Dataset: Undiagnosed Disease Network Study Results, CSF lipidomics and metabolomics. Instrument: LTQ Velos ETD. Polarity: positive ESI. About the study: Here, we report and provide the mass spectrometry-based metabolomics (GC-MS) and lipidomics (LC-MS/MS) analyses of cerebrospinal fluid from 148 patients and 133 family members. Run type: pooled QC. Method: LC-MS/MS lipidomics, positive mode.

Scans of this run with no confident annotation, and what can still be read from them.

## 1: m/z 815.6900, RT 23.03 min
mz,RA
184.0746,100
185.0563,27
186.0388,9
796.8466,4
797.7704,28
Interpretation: A weak lead: SM 42:2;O2, C47H93N2O6P, [M+H]+. The selected precursor is its M+2 isotope peak. (p = 0.59)

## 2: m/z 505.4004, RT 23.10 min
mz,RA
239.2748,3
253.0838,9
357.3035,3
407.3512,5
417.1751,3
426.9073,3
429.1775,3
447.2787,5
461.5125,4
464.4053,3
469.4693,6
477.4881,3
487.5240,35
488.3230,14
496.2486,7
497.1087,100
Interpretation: Best ion formula, uncertain: C30H53N2O4+. A better scan would help confirm this. Much of the strong signal is not assigned to this ion.

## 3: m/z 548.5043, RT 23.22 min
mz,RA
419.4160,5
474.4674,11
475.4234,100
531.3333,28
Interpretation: The ion is C35H66NO3+. A better scan would help confirm this. Much of the strong signal is not assigned to this ion.

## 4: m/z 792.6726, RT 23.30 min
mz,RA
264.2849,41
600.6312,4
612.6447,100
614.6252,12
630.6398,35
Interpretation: Probably HexCer 42:2;O2, C48H91NO8, as [M+H-H2O]+. A better scan would help confirm this. (p = 0.76).
Peak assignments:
  m/z 614.6252 C42H80NO+
  m/z 612.6447 C43H82N+

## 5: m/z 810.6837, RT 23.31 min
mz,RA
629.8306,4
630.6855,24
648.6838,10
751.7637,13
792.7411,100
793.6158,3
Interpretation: The ion is C48H92NO8+. A better scan would help confirm this. Much of the strong signal is not assigned to this ion.

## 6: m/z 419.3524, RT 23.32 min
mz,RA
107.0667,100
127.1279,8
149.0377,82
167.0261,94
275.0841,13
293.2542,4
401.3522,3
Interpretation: Best ion formula, uncertain: C27H47O3+. A better scan would help confirm this. Much of the strong signal is not assigned to this ion.

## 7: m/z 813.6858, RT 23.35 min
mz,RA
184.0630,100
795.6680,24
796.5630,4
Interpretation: A weak lead: SM 42:2;O2, C47H93N2O6P, [M+H]+. A better scan would help confirm this. (p = 0.65).
Peak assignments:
  m/z 184.0630 C11H8N2O+•

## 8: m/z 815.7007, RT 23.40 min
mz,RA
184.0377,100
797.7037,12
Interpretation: Probably SM 42:1;O2, C47H96N2O6P, as [M]+. (p = 0.81).
Peak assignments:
  m/z 184.0377 C4H11NO5P+
